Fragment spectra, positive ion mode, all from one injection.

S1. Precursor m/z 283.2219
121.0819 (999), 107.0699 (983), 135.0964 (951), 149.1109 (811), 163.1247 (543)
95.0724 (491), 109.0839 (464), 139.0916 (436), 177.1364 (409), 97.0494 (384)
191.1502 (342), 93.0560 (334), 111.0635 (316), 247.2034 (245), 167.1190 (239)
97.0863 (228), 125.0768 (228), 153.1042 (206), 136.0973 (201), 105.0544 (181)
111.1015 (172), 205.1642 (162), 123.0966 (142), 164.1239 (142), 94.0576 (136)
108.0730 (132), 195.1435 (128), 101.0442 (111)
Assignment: Small ions: 107.0699 C4H11O3+, 97.0494 C3H5N4+. tR 615 s.

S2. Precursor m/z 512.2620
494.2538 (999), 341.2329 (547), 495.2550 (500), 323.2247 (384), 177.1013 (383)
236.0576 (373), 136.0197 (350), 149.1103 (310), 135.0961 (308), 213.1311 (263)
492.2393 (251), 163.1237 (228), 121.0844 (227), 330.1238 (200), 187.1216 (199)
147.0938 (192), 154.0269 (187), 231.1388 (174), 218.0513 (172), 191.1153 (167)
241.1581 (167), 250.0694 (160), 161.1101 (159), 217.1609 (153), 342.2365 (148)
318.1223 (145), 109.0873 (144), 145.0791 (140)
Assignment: Small ions: 121.0844 C5H13O3+. tR 616 s.

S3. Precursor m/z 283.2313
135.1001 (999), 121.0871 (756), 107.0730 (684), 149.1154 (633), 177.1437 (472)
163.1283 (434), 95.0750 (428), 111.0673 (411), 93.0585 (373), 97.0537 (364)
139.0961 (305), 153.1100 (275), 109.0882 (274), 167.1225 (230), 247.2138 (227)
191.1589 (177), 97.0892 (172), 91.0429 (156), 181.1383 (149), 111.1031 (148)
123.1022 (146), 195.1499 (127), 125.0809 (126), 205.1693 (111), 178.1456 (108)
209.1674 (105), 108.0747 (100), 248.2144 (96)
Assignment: No confident match or formula. tR 616 s.

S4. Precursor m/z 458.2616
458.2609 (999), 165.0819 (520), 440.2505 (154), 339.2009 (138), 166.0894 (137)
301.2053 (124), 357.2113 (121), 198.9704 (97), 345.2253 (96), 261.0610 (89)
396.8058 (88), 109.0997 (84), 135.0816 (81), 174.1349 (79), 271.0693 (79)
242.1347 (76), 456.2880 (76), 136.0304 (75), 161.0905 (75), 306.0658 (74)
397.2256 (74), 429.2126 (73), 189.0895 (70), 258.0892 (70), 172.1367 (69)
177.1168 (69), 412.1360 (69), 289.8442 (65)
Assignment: Losses from the precursor: H2O to 440.2505. Small ions: 161.0905 C6H13N2O3+. tR 621 s.

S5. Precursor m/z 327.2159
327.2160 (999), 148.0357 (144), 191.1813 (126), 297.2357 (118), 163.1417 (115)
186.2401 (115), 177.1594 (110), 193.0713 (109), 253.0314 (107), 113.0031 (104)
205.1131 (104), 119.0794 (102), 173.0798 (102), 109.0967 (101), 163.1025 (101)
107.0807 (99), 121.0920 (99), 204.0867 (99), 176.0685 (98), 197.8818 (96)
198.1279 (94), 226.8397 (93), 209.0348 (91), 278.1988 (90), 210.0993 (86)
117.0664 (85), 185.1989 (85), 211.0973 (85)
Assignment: Tentative composition C18H31O5+. This spectrum alone may not be enough to confirm it. tR 628 s.

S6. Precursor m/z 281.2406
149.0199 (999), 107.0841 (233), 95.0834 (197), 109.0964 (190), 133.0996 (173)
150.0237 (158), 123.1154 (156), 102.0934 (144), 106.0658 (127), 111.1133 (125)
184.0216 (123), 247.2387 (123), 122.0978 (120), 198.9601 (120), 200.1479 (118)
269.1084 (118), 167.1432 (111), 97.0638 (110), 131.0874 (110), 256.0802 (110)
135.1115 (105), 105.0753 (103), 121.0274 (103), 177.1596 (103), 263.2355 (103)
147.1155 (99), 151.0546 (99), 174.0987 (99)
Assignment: Small ions: 135.1115 C5H15N2O2+. tR 637 s.

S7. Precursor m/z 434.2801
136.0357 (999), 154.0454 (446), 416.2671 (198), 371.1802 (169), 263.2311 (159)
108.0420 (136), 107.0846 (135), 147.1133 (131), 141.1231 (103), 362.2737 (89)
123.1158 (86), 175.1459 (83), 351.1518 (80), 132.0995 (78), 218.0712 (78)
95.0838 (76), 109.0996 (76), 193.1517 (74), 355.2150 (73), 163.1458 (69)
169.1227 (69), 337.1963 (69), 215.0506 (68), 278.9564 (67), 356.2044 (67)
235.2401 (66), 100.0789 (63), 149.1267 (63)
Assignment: Losses from the precursor: H2O to 416.2671. Small ions: 169.1227 C10H17O2+, 149.1267 C6H17N2O2+, 107.0846 C8H11+. tR 638 s.

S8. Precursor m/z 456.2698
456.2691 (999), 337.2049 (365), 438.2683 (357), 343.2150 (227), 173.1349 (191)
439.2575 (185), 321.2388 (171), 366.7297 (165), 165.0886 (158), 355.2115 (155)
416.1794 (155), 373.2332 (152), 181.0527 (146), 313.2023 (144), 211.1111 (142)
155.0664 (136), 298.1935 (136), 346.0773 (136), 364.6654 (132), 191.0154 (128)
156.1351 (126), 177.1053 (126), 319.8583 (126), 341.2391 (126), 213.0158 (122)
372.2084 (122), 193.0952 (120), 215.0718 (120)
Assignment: Ion formula C25H39NNaO5+; adduct and structure open. Another ion of the same compound would help confirm this. tR 640 s.

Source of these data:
Organism: Homo sapiens
Acquired on: maXis
Preparation in this study: C18 reversed-phase LC-MS/MS, positive polarity, maXis instrument.
Method: C18 LC-MS/MS, positive mode, maXis
Material: stool
Clinical group: inflammatory bowel disease
Study: IBD Biobank Stool Samples - C18-LC-MS/MS Positive Polarity
